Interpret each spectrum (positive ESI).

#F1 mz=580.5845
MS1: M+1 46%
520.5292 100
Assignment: Likely inorganic or metal-containing ion. Estimated probability 0.65. RT = 35.1 min Energy setting: 27.5.

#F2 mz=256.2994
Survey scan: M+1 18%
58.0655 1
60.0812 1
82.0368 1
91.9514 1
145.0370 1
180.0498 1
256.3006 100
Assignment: Ion formula C17H38N+; adduct and structure open. RT = 35.1 min Energy setting: 27.5.

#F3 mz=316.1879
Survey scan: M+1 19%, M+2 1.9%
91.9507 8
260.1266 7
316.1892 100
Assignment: Neutral losses: C4H8 to 260.1266. Best ion formula, uncertain: C17H27NNaO3+. This scan alone may not settle the call. RT = 35.2 min Energy setting: 27.5.

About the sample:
Mass spectrometer: Thermo Q Exactive Orbitrap
Run type: pooled QC
This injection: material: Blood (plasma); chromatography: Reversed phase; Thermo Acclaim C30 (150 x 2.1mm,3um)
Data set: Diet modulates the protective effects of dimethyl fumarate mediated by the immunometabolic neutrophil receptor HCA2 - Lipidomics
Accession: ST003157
